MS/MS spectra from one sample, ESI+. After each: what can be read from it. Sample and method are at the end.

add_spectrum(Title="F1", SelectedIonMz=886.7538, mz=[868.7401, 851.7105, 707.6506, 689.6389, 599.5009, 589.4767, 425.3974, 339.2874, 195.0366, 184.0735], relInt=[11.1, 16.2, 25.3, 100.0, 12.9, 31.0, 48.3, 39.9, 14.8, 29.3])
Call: Best ion formula, uncertain: C52H102NO9+. What was isolated is the M+2 isotope of that ion. RT 9.0 min.

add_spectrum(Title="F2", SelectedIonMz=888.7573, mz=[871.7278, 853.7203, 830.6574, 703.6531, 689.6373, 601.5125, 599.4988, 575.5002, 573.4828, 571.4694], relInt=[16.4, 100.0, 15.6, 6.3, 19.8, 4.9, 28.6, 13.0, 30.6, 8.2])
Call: The ion is C55H102NO7+. RT 8.9 min.

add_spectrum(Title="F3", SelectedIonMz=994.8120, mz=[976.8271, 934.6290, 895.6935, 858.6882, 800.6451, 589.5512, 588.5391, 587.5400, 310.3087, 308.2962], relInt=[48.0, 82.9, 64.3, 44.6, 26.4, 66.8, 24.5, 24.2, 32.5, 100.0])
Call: Best ion formula, uncertain: C59H113NO8P+. RT 9.0 min.

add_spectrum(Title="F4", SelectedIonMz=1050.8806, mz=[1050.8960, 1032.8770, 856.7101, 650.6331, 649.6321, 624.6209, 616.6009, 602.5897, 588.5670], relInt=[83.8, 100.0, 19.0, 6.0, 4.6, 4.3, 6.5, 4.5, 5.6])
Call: Tentatively CCCCCCCCC=CCCCCCC(=O)OC1C(OCC(NC(=O)C(O)CCCCCCCCCCCCCCCCCCCCCC)C(O)C=CCCCCCCCCCCCC)OC(CO)C(O)C1O or a related isomer (C63H119NO10, [M+H]+). (p = 0.50). RT 9.7 min.
Candidates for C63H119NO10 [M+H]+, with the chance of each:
43% CCCCCCCCC=CCCCCCC(=O)OC1C(OCC(NC(=O)C(O)CCCCCCCCCCCCCCCCCCCCCC)C(O)C=CCCCCCCCCCCCC)OC(CO)C(O)C1O
5% CCCCCCCCCC=CCCCCCC(=O)OC1C(OCC(NC(=O)C(O)CCCCCCCCCCCCCCCCCCCC)C(O)C=CCCCCCCCCCCCCC)OC(CO)C(O)C1O
52% none of these
Peaks:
m/z 602.5897 C40H76NO2+
m/z 616.6009 C41H78NO2+
m/z 1032.8770 C63H118NO9+
m/z 1050.8960 C63H120NO10+ precursor

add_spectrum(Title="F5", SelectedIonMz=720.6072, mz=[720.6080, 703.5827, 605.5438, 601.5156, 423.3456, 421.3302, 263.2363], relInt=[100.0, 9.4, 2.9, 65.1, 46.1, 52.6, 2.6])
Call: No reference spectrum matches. Candidate ion formulas, none certain: C44H82NO6+ (92% of fragment height). Top candidate: [M+NH4]+ of C44H78O6. Assuming C44H82NO6+: main product ions: 703.5827 C44H79O6+, 601.5156 C39H69O4+, 423.3456 C26H47O4+, 421.3302 C26H45O4+, 263.2363 C18H31O+. Losses from the precursor: NH3 to 703.5827. RT 8.9 min.

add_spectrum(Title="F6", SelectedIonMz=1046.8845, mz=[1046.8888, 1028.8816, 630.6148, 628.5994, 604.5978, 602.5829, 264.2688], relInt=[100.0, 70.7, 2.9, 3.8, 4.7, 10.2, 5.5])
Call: Best ion formula, uncertain: C64H120NO9+. This ion alone may not settle the call. (p = 0.68). RT 9.7 min.
Peaks:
m/z 264.2688 C18H34N+
m/z 630.6148 C42H80NO2+
m/z 1028.8816 C64H118NO8+
m/z 1046.8888 C64H120NO9+ precursor

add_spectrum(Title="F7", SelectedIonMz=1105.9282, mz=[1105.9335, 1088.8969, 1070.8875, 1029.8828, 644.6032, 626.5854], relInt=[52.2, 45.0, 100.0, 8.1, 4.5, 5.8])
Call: Best ion formula, uncertain: C66H125N2O10+. This ion alone may not settle the call. RT 9.7 min.

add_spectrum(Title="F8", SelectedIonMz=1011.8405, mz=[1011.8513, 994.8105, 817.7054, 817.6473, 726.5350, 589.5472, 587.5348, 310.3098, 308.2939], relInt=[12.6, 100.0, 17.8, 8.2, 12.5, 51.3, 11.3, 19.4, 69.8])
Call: C59H116N2O8P+; most likely C59H112NO8P as [M+NH4]+. No structure assigned. (p = 0.75). RT 9.0 min.
Candidates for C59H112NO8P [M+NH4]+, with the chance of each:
27% CCCCCC=CCC=CCCCCCCCC(=O)OC(COCCCCCCCCCCCCCCCCCC)COP(=O)(O)OCCNC(=O)CCCCCCCC=CCCCCCCCC
73% none of these
Peaks:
m/z 308.2939 C20H38NO+
m/z 310.3098 C20H40NO+
m/z 726.5350 C40H75N2O7P+•
m/z 817.6473 C45H90N2O8P+
m/z 1011.8513 C59H116N2O8P+ precursor

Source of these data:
Organism or sample type: Mus musculus
Study design: Male mice of three strains (BKS, BL6, BTBR) with wild-type or db/+ or ob/+ genotypes were fed a control diet or a 54% lard high-fat diet for about 32 weeks. Lipidomics of sciatic nerve was used to find lipid changes linked to diet-induced peripheral neuropathy.
This injection: strain: BL6 (C57BL/6J); material: sciatic nerve; time: 36 weeks of age; genotype: db/+ heterozygote; method: QTOF positive mode; treatment: high-fat diet (54% kcal lard)
Study: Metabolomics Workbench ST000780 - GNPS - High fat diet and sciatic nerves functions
